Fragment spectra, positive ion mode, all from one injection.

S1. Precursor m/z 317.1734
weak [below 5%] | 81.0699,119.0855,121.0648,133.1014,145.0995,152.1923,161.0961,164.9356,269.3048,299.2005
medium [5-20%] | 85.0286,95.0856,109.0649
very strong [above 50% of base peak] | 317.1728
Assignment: By mass alone: 133.1014 C10H13+, 121.0648 C8H9O+, 119.0855 C9H11+, 109.0649 C7H9O+, 95.0856 C7H11+, 85.0286 C4H5O2+, 81.0699 C6H9+. tR 243 s.

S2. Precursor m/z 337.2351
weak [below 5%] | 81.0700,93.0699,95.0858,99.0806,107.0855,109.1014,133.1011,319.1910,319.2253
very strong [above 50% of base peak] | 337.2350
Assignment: Tentative composition C18H34NaO4+. Confidence 0.72. tR 267 s.
Fragment ions: 81.0700 C6H9+; 93.0699 C7H9+; 95.0858 C7H11+; 99.0806 C6H11O+; 107.0855 C8H11+; 109.1014 C8H13+; 133.1011 C10H13+; 319.2253 C18H32NaO3+ loss of H2O; 337.2350 C18H34NaO4+ precursor

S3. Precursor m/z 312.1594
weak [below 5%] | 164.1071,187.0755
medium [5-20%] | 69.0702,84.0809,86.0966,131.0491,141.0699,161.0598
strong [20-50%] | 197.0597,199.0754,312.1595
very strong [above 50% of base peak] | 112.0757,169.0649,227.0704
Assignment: [M+H]+ of C19H21NO3, probably Piperettine, O=C(C=CC=CC=Cc1ccc2c(c1)OCO2)N1CCCCC1. Confidence 0.72. tR 294 s.
Fragment ions: 69.0702 C5H9+; 84.0809 C5H10N+ tetrahydropyridinium (piperidine type); 86.0966 C5H12N+ from *N1CCCCC1; 112.0757 C6H10NO+ from *C(=O)N1CCCCC1; 131.0491 C9H7O+ loss of C10H15NO2; 141.0699 C11H9+ loss of C8H13NO3; 161.0598 C10H9O2+ loss of C9H13NO; 164.1071 C10H14NO+ from *C=CC=CC(=O)N1CCCCC1; 169.0649 C12H9O+ loss of C7H13NO2; 197.0597 C13H9O2+ loss of C6H13NO; 199.0754 C13H11O2+ from *C=CC=CC=Cc1ccc2c(c1)OCO2; 227.0704 C14H11O3+ from *C(=O)C=CC=CC=Cc1ccc2c(c1)OCO2; 312.1595 C19H22NO3+ precursor
Ranked candidates for C19H21NO3 [M+H]+: Piperettine, O=C(C=CC=CC=Cc1ccc2c(c1)OCO2)N1CCCCC1 (0.72); something else (0.28)

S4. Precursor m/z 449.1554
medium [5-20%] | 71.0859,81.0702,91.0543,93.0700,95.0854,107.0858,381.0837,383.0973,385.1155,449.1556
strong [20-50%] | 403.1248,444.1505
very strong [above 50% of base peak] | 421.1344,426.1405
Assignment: By mass alone: 107.0858 C8H11+, 95.0854 C7H11+, 93.0700 C7H9+, 91.0543 C7H7+, 81.0702 C6H9+, 71.0859 C5H11+. tR 299 s.

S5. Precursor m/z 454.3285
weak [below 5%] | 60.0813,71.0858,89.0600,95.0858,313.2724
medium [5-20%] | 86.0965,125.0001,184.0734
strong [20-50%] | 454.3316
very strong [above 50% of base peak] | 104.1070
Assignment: Probably LPC O-14:0, C22H48NO6P, as [M+H]+. Confidence 0.80. tR 303 s.
Fragment ions: 60.0813 C3H10N+; 86.0965 C5H12N+; 104.1070 C5H14NO+; 125.0001 C2H6O4P+; 184.0734 C5H15NO4P+; 454.3316 C22H49NO6P+ precursor

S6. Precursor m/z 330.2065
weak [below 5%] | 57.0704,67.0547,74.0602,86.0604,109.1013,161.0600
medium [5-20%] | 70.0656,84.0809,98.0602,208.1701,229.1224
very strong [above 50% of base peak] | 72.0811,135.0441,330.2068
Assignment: [M+H]+ of C20H27NO3; best candidate, uncertain: Piperamide-C9:1, O=C(CCCCCCC=Cc1ccc2c(c1)OCO2)N1CCCC1. Class: Benzodioxoles. Confidence 0.66. tR 314 s.
Fragment ions: 70.0656 C4H8N+; 72.0811 C4H10N+; 74.0602 C3H8NO+; 84.0809 C5H10N+; 98.0602 C5H8NO+; 135.0441 C8H7O2+ loss of C12H21NO; 208.1701 C13H22NO+ loss of C7H6O2; 229.1224 C15H17O2+ loss of C5H11NO; 330.2068 C20H28NO3+ precursor
Ranked candidates for C20H27NO3 [M+H]+: Piperamide-C9:1, O=C(CCCCCCC=Cc1ccc2c(c1)OCO2)N1CCCC1 (0.66); something else (0.34)

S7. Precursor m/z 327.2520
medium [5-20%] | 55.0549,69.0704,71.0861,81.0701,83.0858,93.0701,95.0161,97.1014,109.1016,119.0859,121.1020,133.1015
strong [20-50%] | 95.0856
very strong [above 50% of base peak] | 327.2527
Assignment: Tentative composition C19H35O4+. Confidence 0.74. tR 320 s.
Fragment ions: 55.0549 C4H7+; 69.0704 C5H9+; 71.0861 C5H11+; 81.0701 C6H9+; 83.0858 C6H11+; 93.0701 C7H9+; 95.0856 C7H11+; 97.1014 C7H13+; 109.1016 C8H13+; 119.0859 C9H11+; 121.1020 C9H13+; 133.1015 C10H13+ loss of C9H22O4; 327.2527 C19H35O4+ precursor

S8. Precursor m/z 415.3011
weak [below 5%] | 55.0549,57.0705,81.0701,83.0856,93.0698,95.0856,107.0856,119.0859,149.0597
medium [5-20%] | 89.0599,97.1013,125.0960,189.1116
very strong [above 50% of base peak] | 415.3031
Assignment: By mass alone: 125.0960 C8H13O+, 119.0859 C9H11+, 107.0856 C8H11+, 97.1013 C7H13+, 95.0856 C7H11+, 93.0698 C7H9+, 89.0599 C4H9O2+, 83.0856 C6H11+, 81.0701 C6H9+, 57.0705 C4H9+, 55.0549 C4H7+. tR 321 s.

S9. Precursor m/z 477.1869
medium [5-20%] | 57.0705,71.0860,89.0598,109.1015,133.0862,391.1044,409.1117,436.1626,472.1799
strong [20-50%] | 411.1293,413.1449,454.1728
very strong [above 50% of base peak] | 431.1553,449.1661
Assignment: By mass alone: 133.0862 C6H13O3+, 109.1015 C8H13+, 89.0598 C4H9O2+, 71.0860 C5H11+, 57.0705 C4H9+. tR 337 s.

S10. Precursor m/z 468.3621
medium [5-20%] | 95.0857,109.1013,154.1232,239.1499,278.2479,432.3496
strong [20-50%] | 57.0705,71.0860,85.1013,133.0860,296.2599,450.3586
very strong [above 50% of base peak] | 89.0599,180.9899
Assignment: By mass alone: 154.1232 C9H16NO+, 133.0860 C6H13O3+, 109.1013 C8H13+, 95.0857 C7H11+, 89.0599 C4H9O2+, 85.1013 C6H13+, 71.0860 C5H11+, 57.0705 C4H9+. tR 355 s.

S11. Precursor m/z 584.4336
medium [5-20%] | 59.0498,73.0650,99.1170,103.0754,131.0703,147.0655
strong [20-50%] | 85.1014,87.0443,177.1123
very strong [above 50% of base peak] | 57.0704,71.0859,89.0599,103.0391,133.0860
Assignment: By mass alone: 147.0655 C6H11O4+, 133.0860 C6H13O3+, 131.0703 C6H11O3+, 103.0754 C5H11O2+, 103.0391 C4H7O3+, 99.1170 C7H15+, 89.0599 C4H9O2+, 87.0443 C4H7O2+, 85.1014 C6H13+, 73.0650 C4H9O+, 71.0859 C5H11+, 59.0498 C3H7O+, 57.0704 C4H9+. tR 355 s.

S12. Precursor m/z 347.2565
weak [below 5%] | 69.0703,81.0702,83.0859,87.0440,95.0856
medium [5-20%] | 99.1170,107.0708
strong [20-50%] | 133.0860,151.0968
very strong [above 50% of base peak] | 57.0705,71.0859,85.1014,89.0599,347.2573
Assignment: Tentative composition C20H36NaO3+. Another ion of the same compound would help confirm this. Confidence 0.79. tR 371 s.
Fragment ions: 57.0705 C4H9+; 71.0859 C5H11+; 85.1014 C6H13+; 99.1170 C7H15+; 107.0708 C4H11O3+; 347.2573 C20H36NaO3+ precursor

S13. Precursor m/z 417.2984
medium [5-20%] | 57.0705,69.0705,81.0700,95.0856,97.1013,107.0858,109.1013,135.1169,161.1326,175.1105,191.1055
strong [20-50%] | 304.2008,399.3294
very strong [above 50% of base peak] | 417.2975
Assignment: Tentative composition C24H42NaO4+. A better scan would help confirm this. Confidence 0.73. tR 374 s.
Fragment ions: 57.0705 C4H9+; 69.0705 C5H9+; 81.0700 C6H9+; 95.0856 C7H11+; 97.1013 C7H13+; 107.0858 C8H11+; 109.1013 C8H13+; 135.1169 C10H15+; 161.1326 C12H17+; 175.1105 C10H16NaO+; 417.2975 C24H42NaO4+ precursor

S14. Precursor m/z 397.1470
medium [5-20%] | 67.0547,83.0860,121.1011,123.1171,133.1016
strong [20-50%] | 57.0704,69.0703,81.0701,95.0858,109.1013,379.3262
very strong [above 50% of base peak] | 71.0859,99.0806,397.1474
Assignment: Candidate ion formulas, none certain: C23H25O4S+, score 0.64; C17H26NaO9+, score 0.20. Under C23H25O4S+: fragment formulas: 133.1016 C10H13+, 123.1171 C9H15+, 121.1011 C9H13+, 109.1013 C8H13+, 99.0806 C6H11O+, 95.0858 C7H11+, 83.0860 C6H11+, 81.0701 C6H9+, 71.0859 C5H11+, 69.0703 C5H9+, 67.0547 C5H7+, 57.0704 C4H9+. tR 385 s.

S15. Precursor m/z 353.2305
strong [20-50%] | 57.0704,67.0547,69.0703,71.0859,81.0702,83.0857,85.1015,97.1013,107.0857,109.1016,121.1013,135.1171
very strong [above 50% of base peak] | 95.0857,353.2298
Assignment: C18H34NaO5+; most likely C18H34O5 as [M+Na]+. No structure assigned. Another ion of the same compound would help confirm this. Confidence 0.88. tR 385 s.
Fragment ions: 57.0704 C4H9+; 67.0547 C5H7+; 69.0703 C5H9+; 71.0859 C5H11+; 81.0702 C6H9+; 83.0857 C6H11+; 85.1015 C6H13+; 95.0857 C7H11+; 97.1013 C7H13+; 107.0857 C8H11+; 109.1016 C8H13+; 121.1013 C9H13+; 135.1171 C10H15+; 353.2298 C18H34NaO5+ precursor

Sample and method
Source: Homo sapiens
MS platform: Q Exactive
Study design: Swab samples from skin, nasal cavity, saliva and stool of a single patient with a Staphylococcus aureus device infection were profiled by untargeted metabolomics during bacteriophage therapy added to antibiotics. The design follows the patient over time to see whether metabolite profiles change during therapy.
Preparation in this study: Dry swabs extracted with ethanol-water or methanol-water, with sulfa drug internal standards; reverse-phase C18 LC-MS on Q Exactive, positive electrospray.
Material: saliva swab
Method: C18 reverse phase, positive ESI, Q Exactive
Extract: methanol-water (4:1)
Treatment: bacteriophage therapy with antibiotics
Clinical group: Staphylococcus aureus device infection
Dataset: Bacteriophage
